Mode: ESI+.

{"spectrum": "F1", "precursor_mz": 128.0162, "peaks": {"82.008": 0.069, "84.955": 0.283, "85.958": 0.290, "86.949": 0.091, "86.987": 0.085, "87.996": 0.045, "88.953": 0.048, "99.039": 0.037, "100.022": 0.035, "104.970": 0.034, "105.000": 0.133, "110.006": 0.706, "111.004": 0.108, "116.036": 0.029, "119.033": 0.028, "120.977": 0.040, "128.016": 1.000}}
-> [M+H]+ of C5H5NOS; best candidate, uncertain: Pyrithione, On1ccccc1=S. Elutes at 12 s.

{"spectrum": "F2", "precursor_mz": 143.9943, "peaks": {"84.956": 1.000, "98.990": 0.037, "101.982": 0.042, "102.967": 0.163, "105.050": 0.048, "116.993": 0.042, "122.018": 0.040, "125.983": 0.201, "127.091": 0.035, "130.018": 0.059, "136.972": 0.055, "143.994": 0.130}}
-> Likely inorganic or metal-containing ion. (p = 0.80). Elutes at 12 s.

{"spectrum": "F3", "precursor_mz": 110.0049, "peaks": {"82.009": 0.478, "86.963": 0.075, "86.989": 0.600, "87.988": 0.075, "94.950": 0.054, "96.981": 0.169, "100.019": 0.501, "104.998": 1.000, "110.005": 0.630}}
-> Ion formula probably C5H4NS+. Another ion of the same compound would help confirm this. Some main peaks are unassigned, so the spectrum may be mixed. Elutes at 12 s.

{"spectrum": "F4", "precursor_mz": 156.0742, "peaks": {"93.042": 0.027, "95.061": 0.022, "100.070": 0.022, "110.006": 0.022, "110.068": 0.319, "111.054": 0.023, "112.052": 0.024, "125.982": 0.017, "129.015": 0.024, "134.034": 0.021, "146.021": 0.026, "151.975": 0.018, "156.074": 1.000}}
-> Mass differences fit CH2O2 to 110.068. Elutes at 13 s.

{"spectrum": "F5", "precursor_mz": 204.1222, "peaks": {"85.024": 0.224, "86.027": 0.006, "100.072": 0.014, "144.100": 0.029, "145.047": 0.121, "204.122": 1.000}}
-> Ion formula C9H18NO4+; adduct and structure open. Elutes at 18 s.

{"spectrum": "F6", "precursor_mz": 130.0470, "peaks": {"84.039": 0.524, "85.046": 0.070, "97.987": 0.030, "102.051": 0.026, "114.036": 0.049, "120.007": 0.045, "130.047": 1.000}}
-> Ion formula C3H9NNaO3+; adduct and structure open. A better scan would help confirm this. Elutes at 21 s.

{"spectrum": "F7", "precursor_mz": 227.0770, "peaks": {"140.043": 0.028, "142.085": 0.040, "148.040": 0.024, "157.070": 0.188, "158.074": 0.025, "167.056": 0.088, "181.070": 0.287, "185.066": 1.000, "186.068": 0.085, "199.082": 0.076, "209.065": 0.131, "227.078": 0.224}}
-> [M+H]+ of C8H10N4O4, probably 5-Acetylamino-6-formylamino-3-methyluracil, CC(=O)Nc1c(NC=O)[nH]c(=O)n(C)c1=O. Likely class: Organonitrogen compounds. (p = 0.79). Elutes at 24 s.
Peaks: 167.056: C6H7N4O2+ (C2H4O2 lost) | 181.070: C7H9N4O2+ (CH2O2 lost) | 185.066: C6H9N4O3+ (C2H2O lost) | 199.082: C7H11N4O3+ (CO lost) | 209.065: C8H9N4O3+ (H2O lost) | 227.078: C8H11N4O4+ precursor
Candidates for C8H10N4O4 [M+H]+, with the chance of each: 5-Acetylamino-6-formylamino-3-methyluracil, CC(=O)Nc1c(NC=O)[nH]c(=O)n(C)c1=O: 0.79 | not listed: 0.21

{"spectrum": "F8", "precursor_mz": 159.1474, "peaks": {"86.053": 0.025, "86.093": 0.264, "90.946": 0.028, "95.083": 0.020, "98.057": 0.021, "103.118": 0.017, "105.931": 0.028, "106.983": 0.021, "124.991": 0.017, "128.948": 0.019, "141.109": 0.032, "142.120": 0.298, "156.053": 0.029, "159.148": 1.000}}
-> Ion formula probably C8H19N2O+. A better scan would help confirm this. Elutes at 24 s.

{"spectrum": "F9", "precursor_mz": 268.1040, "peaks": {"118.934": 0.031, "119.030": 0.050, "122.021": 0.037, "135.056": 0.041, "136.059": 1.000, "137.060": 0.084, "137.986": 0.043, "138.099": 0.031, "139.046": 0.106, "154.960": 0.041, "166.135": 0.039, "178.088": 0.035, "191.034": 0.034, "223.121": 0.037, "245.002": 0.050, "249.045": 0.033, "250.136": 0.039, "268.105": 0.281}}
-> Ion C10H14N5O4+, likely [M+H]+ of C10H13N5O4; structure open. A better scan would help confirm this. (p = 0.87). Elutes at 24 s.
Peaks: 135.056: C7H7N2O+ | 136.059: C4H10NO4+ | 268.105: C10H14N5O4+ precursor
Candidates for C10H13N5O4 [M+H]+, with the chance of each: Adenosine, Nc1ncnc2c1ncn2C1OC(CO)C(O)C1O: 0.18 | 2-(6-aminopurin-9-yl)-5-methoxyoxolane-3,4-diol, COC1OC(n2cnc3c(N)ncnc32)C(O)C1O: 0.07 | 2-(hydroxymethyl)-5-(2-imino-1H-purin-9-yl)oxolane-3,4-diol, N=c1nc2c(c[nH]1)ncn2C1OC(CO)C(O)C1O: 0.03 | not listed: 0.72

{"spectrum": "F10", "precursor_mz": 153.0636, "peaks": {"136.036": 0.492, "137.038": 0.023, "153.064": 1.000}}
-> Ion formula probably C5H10N2NaO2+. A better scan would help confirm this. (p = 0.78). Elutes at 26 s.
Peaks: 136.036: C5H7NNaO2+ (NH3 lost) | 153.064: C5H10N2NaO2+ precursor

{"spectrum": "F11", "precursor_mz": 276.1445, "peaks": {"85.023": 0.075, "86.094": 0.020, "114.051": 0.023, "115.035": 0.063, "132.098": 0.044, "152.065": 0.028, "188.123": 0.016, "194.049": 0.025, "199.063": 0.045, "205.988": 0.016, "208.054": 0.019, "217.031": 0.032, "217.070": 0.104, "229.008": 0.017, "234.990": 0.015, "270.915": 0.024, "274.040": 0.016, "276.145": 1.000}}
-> Ion formula probably C12H22NO6+. A better scan would help confirm this. Elutes at 26 s.

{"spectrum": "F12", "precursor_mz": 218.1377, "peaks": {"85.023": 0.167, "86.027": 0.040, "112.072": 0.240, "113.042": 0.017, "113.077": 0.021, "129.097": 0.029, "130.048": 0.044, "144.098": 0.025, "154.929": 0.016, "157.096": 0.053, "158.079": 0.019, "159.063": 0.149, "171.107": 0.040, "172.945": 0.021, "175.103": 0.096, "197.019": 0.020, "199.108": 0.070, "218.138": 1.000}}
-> Ion formula C10H20NO4+; adduct and structure open. Elutes at 28 s.

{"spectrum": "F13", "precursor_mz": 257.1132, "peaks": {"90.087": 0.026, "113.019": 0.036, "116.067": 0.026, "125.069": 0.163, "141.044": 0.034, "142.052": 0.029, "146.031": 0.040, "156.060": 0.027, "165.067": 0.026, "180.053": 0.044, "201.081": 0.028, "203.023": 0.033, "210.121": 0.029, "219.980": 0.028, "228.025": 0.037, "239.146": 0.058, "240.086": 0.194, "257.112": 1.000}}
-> Ion C11H17N2O5+, likely [M+H]+ of C11H16N2O5; structure open. (p = 0.71). Elutes at 29 s.
Peaks: 125.069: C6H9N2O+ | 141.044: C9H5N2+ | 240.086: C11H14NO5+ (NH3 lost) | 257.112: C11H17N2O5+ precursor
Candidates for C11H16N2O5 [M+H]+, with the chance of each: 1-(beta-Ribofuranosyl)-1,4-dihydronicotinamide, NC(=O)C1=CN(C2OC(CO)C(O)C2O)C=CC1: 0.49 | Cc1cn(C2OC(CO)C(O)C2O)c(=O)nc1C: 0.05 | NCc1ccn(C2OC(CO)C(O)C2O)c(=O)c1: 0.04 | not listed: 0.42

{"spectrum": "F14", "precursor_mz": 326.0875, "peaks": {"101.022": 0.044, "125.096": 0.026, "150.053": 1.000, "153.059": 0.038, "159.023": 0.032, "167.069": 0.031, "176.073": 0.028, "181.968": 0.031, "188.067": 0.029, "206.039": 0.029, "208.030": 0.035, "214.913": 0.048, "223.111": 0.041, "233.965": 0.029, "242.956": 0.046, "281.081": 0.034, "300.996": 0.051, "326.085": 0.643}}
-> Ion C14H16NO8+, likely [M+H]+ of C14H15NO8; structure open. Likely class: Organooxygen compounds. A better scan would help confirm this. (p = 0.89). Elutes at 29 s.
Peaks: 101.022: C4H5O3+ | 150.053: C8H8NO2+ | 326.085: C14H16NO8+ precursor

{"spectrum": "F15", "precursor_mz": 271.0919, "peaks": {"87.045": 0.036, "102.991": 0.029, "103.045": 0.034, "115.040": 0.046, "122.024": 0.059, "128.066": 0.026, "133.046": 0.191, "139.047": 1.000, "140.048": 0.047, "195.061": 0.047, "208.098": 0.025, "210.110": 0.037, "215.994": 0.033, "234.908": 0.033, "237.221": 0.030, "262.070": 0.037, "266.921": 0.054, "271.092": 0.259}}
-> Ion C11H15N2O6+, likely [M+H]+ of C11H14N2O6; structure open. A better scan would help confirm this. (p = 0.80). Elutes at 29 s.
Peaks: 122.024: C6H4NO2+ | 195.061: C5H11N2O6+ (C6H4 lost) | 271.092: C11H15N2O6+ precursor
Candidates for C11H14N2O6 [M+H]+, with the chance of each: 1 Beta-ribofuranosylpyridin-4-one 3-carboxamide, NC(=O)c1cn(C2OC(CO)C(O)C2O)ccc1=O: 0.13 | NC(=O)c1cccn(C2OC(CO)C(O)C2O)c1=O: 0.05 | not listed: 0.82

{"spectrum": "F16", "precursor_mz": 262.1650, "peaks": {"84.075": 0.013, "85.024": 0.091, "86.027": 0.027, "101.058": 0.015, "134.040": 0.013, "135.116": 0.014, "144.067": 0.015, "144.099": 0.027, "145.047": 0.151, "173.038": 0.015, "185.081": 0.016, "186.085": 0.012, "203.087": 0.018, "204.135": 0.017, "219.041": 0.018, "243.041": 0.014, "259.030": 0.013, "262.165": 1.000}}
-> Ion formula probably C12H24NO5+. A better scan would help confirm this. Elutes at 30 s.

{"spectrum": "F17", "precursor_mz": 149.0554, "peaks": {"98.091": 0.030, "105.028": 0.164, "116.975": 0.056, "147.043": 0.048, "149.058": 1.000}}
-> Ion formula probably C7H10NaO2+. A better scan would help confirm this. Elutes at 32 s.

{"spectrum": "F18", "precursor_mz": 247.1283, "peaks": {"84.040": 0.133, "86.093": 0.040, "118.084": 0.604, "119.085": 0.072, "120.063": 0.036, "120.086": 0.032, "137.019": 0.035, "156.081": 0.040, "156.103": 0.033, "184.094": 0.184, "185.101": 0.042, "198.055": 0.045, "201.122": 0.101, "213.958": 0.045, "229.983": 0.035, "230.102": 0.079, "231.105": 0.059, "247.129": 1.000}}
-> Ion formula C10H19N2O5+; adduct and structure open. Elutes at 35 s.

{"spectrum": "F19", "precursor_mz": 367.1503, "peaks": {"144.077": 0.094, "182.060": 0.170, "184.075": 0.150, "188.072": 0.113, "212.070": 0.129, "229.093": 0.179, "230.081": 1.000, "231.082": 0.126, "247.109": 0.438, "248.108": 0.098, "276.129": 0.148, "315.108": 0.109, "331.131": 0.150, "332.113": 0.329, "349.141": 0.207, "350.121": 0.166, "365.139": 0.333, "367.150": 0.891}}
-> Tentatively Tryptophan 2-C-mannoside, NC(Cc1c(C2OC(CO)C(O)C(O)C2O)[nH]c2ccccc12)C(=O)O or a related isomer (C17H22N2O7, [M+H]+). (p = 0.63). Elutes at 36 s.
Peaks: 182.060: C12H8NO+ | 184.075: C12H10NO+ | 230.081: C13H12NO3+ | 247.109: C13H15N2O3+ | 331.131: C17H19N2O5+ (2 H2O lost) | 332.113: C17H18NO6+ (H2O + NH3 lost) | 349.141: C17H21N2O6+ (H2O lost) | 350.121: C17H20NO7+ (NH3 lost) | 367.150: C17H23N2O7+ precursor
Candidates for C17H22N2O7 [M+H]+, with the chance of each: Tryptophan 2-C-mannoside, NC(Cc1c(C2OC(CO)C(O)C(O)C2O)[nH]c2ccccc12)C(=O)O: 0.38 | O=C(O)C1Cc2c([nH]c3ccccc23)C(C(O)C(O)C(O)C(O)CO)N1: 0.09 | not listed: 0.53

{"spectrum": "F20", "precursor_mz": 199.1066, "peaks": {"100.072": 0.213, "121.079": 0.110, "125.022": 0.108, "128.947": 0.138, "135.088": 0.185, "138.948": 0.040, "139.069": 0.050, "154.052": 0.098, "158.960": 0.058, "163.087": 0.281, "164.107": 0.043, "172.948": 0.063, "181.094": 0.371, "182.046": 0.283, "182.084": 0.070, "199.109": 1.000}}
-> Ion formula C9H15N2O3+; adduct and structure open. A better scan would help confirm this. Elutes at 41 s.

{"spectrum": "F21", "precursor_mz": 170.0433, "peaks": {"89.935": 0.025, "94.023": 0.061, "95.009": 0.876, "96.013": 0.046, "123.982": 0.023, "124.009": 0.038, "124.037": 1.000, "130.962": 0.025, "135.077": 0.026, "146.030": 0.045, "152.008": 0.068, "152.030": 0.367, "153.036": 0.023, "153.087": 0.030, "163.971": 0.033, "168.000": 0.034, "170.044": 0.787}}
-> Ion formula probably C7H8NO4+. A better scan would help confirm this. Elutes at 47 s.

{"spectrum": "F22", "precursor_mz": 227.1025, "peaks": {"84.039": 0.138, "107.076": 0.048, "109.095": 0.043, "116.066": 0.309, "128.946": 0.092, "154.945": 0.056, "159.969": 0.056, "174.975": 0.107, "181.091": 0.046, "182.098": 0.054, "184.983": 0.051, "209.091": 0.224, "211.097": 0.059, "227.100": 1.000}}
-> Ion C10H15N2O4+, likely [M+H]+ of C10H14N2O4; structure open. Elutes at 51 s.

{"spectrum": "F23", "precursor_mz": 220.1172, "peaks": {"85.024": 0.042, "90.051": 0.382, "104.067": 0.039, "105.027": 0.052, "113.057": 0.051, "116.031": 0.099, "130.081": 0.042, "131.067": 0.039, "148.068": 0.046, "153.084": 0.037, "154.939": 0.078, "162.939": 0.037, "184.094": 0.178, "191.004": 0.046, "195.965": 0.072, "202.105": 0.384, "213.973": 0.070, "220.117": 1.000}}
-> Tentatively pantothenic acid, CC(C)(CO)C(O)C(=O)NCCC(=O)O or a related isomer (C9H17NO5, [M+H]+). Elutes at 52 s.

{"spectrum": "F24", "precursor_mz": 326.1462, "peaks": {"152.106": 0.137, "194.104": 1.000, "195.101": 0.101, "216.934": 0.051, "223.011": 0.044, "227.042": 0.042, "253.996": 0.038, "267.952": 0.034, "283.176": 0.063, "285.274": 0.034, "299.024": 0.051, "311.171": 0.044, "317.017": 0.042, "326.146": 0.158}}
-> Tentatively CCCNc1nc2c(ncn2C2OC(CO)C(O)C2O)c(=O)[nH]1 or a related isomer (C13H19N5O5, [M+H]+). (p = 0.54). Elutes at 54 s.
Peaks: 152.106: C9H14NO+ | 326.146: C13H20N5O5+ precursor

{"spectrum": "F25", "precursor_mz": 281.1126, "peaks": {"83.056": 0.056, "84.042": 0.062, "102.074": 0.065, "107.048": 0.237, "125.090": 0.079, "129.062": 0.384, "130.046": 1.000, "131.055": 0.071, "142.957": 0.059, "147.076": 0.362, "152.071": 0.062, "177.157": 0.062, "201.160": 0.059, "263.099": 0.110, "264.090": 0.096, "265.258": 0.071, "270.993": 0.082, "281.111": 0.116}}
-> Ion formula C13H17N2O5+; adduct and structure open. A better scan would help confirm this. Elutes at 54 s.

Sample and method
Organism: Homo sapiens
Mass spectrometer: maXis
Clinical group: healthy
Material: urine
Data set: DrugMetabolism
